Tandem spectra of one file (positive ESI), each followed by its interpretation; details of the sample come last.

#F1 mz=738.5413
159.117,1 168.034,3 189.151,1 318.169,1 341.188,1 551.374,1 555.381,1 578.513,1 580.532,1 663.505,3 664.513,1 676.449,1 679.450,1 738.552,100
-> The ion is C40H77NNaO9+. Another ion of the same compound would help confirm this. Retention time: 810 s.

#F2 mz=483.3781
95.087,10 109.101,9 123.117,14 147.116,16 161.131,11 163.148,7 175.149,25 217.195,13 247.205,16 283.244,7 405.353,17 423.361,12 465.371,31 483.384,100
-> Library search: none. Formula candidates: C32H51O3+ (96% of fragment height). Under C32H51O3+: fragment formulas: 465.371 C32H49O2+, 423.361 C30H47O+, 405.353 C30H45+, 283.244 C21H31+, 247.205 C17H27O+, 217.195 C16H25+, 147.116 C11H15+, 109.101 C8H13+, 95.087 C7H11+. Neutral losses: H2O to 465.371. Retention time: 808 s.

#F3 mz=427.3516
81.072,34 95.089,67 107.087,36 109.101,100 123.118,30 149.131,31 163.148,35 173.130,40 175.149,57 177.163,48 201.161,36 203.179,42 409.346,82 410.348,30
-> The ion is C29H47O2+. This scan alone may not settle the call. Retention time: 806 s.
Peaks:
m/z 107.087 C8H11+
m/z 109.101 C8H13+
m/z 173.130 C13H17+
m/z 177.163 C13H21+
m/z 201.161 C15H21+
m/z 203.179 C15H23+
m/z 409.346 C29H45O+

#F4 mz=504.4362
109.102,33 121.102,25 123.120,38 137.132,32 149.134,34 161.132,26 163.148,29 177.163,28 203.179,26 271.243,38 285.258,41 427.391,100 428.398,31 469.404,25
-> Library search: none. Formula: undetermined. Fragments with one fitting formula: 109.102 C8H13+. Retention time: 806 s.

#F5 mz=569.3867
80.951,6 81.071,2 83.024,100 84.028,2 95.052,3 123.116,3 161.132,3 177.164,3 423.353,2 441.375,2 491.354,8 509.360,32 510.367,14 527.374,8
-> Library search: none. Formula: undetermined. Neutral losses: C2H4O2 to 509.360. Fragments with one fitting formula: 83.024 C3H3N2O+. Retention time: 804 s.

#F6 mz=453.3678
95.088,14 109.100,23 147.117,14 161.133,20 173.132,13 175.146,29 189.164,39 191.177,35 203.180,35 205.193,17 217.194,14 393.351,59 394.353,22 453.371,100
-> Ion formula probably C31H49O2+. This scan alone may not settle the call. Retention time: 804 s.
Peaks:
m/z 109.100 C8H13+
m/z 147.117 C11H15+
m/z 173.132 C13H17+
m/z 189.164 C14H21+
m/z 203.180 C15H23+
m/z 205.193 C15H25+
m/z 217.194 C16H25+
m/z 393.351 C29H45+
m/z 453.371 C31H49O2+ (precursor)

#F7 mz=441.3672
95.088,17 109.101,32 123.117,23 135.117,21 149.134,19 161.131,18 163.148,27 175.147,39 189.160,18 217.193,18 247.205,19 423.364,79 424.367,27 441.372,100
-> The ion is C30H49O2+. This scan alone may not settle the call. Retention time: 812 s.
Peaks:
m/z 109.101 C8H13+
m/z 217.193 C16H25+
m/z 247.205 C17H27O+
m/z 423.364 C30H47O+
m/z 441.372 C30H49O2+ (precursor)

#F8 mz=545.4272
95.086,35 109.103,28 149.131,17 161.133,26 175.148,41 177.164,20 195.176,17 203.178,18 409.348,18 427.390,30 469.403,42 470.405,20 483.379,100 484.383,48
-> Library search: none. Formula candidates: C33H57N2O4+ (95% of fragment height). Fragments with one fitting formula: 95.086 C7H11+. Retention time: 804 s.

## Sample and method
Source given for the study: eudicotyledons
Acquired on: Maxis II q-TOF
Study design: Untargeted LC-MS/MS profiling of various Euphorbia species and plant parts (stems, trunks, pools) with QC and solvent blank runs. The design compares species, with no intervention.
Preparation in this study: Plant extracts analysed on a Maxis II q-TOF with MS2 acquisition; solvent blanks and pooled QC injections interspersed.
Project: Various plant parts
